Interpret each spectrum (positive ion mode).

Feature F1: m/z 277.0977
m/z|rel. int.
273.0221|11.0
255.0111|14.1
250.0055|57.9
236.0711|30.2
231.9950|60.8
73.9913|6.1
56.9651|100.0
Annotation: Probably not a sample metabolite as such: calcium adduct ion, CaC14H18N2Na+. RT 7.9 min.

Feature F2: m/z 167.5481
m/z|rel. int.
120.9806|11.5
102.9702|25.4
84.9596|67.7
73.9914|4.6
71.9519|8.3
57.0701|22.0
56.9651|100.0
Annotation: Reads as inorganic or metal-containing ion. RT 7.9 min.

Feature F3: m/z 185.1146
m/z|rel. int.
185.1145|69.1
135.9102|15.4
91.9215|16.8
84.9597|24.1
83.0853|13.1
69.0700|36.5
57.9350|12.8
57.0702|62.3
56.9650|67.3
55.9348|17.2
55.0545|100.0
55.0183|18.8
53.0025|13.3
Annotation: Best ion formula, uncertain: C8H18NaO3+. This scan alone may not settle the call. RT 7.8 min.
Assigned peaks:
185.1145 C8H18NaO3+ (precursor)
83.0853 C6H11+
69.0700 C5H9+
57.0702 C4H9+
55.0545 C4H7+
55.0183 C3H3O+

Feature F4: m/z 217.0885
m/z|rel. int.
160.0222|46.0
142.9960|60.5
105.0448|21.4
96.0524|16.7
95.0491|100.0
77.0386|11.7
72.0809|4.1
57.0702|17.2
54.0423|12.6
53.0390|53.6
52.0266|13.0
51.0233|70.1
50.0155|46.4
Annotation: Small ions: 95.0491 C6H7O+, 57.0702 C4H9+, 53.0390 C4H5+, 51.0233 C4H3+. No formula scored well. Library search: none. RT 7.7 min.

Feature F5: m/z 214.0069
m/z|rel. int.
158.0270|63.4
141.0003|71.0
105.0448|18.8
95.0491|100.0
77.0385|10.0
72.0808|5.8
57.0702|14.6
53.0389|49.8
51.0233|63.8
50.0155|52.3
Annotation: No formula scored well. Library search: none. RT 7.8 min.

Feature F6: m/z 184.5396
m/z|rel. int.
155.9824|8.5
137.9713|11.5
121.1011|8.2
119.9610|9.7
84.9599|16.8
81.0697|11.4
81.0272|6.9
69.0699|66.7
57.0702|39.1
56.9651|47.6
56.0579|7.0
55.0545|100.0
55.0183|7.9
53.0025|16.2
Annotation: No formula scored well. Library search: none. RT 7.8 min.

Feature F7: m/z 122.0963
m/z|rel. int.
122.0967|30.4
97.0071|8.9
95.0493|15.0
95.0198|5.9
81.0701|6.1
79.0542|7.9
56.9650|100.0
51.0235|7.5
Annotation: Best ion formula, uncertain: C8H12N+. This scan alone may not settle the call. Much of the strong signal is not assigned to this ion. RT 7.7 min.

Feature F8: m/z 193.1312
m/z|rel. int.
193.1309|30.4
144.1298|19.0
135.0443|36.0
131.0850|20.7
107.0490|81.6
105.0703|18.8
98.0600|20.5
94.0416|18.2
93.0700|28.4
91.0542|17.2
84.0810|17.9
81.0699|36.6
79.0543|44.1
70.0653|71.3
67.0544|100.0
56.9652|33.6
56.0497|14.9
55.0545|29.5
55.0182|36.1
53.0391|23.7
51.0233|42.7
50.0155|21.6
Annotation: Ion C9H18N2NaO+, likely [M+Na]+ of C9H18N2O; structure open. This ion alone may not settle the call. RT 7.8 min.
Assigned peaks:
193.1309 C9H18N2NaO+ (precursor)
105.0703 C8H9+
98.0600 C5H8NO+
94.0416 C6H6O+•
93.0700 C7H9+
91.0542 C7H7+
84.0810 C5H10N+
81.0699 C6H9+
79.0543 C6H7+
70.0653 C4H8N+
67.0544 C5H7+
56.0497 C3H6N+
55.0545 C4H7+
55.0182 C3H3O+
53.0391 C4H5+
51.0233 C4H3+
50.0155 C4H2+•

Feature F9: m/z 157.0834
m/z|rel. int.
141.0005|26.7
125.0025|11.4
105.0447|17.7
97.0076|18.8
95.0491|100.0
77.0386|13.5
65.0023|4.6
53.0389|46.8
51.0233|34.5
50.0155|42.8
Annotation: Best ion formula, uncertain: C6H14NaO3+. This spectrum alone may not be enough to confirm it. RT 7.9 min.

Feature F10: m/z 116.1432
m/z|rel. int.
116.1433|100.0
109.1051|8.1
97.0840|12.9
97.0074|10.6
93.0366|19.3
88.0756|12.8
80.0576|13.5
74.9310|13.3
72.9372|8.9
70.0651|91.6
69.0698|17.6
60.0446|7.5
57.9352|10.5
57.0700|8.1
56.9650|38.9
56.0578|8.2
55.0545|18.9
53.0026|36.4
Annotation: Ion formula C7H18N+; adduct and structure open. This scan alone may not settle the call. RT 7.7 min.

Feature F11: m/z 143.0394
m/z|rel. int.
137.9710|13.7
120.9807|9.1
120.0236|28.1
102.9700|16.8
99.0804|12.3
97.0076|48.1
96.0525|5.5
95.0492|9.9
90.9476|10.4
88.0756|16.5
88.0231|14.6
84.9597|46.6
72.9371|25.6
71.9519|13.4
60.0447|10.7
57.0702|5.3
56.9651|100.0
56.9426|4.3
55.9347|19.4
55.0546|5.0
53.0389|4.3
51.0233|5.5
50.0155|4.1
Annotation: Small ions: 95.0492 C6H7O+, 55.0546 C4H7+, 51.0233 C4H3+. No formula scored well. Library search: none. RT 7.8 min.

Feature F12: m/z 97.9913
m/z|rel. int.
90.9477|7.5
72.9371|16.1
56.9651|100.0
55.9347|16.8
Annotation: Reads as inorganic or metal-containing ion. RT 7.9 min.

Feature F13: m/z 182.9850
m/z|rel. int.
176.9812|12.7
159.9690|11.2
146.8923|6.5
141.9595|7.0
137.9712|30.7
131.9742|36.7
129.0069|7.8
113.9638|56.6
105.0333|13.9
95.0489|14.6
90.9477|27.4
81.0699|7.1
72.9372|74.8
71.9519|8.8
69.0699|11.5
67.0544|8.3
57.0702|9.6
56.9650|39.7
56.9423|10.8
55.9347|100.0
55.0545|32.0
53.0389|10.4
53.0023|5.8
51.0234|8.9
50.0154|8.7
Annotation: Reads as inorganic or metal-containing ion. RT 7.7 min.

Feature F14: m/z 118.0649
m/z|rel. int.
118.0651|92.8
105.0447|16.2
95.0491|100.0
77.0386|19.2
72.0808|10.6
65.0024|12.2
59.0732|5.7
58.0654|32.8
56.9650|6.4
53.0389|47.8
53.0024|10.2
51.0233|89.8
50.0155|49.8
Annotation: Ion formula C8H8N+; adduct and structure open. RT 7.8 min.
Assigned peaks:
118.0651 C8H8N+ (precursor)
77.0386 C6H5+
53.0389 C4H5+
51.0233 C4H3+
50.0155 C4H2+•

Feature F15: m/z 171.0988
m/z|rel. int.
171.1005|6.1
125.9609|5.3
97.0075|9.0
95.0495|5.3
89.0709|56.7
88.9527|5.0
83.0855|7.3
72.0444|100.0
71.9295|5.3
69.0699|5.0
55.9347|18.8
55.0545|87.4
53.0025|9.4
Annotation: Small ions: 95.0495 C6H7O+. No formula scored well. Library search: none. RT 7.9 min.

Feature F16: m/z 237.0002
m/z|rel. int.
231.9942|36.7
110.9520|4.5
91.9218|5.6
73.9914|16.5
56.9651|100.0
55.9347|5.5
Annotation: Probably not a sample metabolite as such: calcium adduct ion, CaC8H9N2O2S+. RT 7.7 min.

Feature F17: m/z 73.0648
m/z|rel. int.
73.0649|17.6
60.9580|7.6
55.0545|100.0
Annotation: Ion C4H9O+, likely [M+H]+ of C4H8O; structure open. RT 7.8 min.
Ranked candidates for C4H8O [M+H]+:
Tetrahydrofuran, C1CCOC1 (34%)
Butanone, CCC(C)=O (8%)
2-methylpropanal, CC(C)C=O (6%)
Cyclobutanol, OC1CCC1 (3%)
none of these (49%)
Assigned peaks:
73.0649 C4H9O+ (precursor)
55.0545 C4H7+

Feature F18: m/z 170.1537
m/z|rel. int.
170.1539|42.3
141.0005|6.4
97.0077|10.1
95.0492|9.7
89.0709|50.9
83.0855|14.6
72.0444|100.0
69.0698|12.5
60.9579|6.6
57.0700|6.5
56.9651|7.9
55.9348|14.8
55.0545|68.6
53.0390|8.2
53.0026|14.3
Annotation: Ion C10H20NO+, likely [M+H]+ of C10H19NO; structure open. RT 7.9 min.
Assigned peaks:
170.1539 C10H20NO+ (precursor)
83.0855 C6H11+
72.0444 C3H6NO+
69.0698 C5H9+
57.0700 C4H9+
55.0545 C4H7+
53.0390 C4H5+
53.0026 C3HO+

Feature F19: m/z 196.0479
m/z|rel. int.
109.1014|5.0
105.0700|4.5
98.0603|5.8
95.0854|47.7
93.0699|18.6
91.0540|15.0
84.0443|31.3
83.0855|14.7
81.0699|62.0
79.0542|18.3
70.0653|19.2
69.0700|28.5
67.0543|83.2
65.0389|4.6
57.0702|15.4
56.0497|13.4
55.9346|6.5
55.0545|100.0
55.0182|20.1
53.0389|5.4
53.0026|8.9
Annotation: Small ions: 91.0540 C7H7+, 84.0443 C4H6NO+, 56.0497 C3H6N+, 55.0182 C3H3O+, 53.0389 C4H5+. Commonly read as 91.0540 (benzyl or tropylium), 84.0443 (glutamate or glutamine fragment), though other structures fit. No formula scored well. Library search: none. RT 7.9 min.

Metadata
Organism or sample type: Homo sapiens
Acquired on: Q Exactive
Material: plasma
Clinical group: first episode psychosis
Study: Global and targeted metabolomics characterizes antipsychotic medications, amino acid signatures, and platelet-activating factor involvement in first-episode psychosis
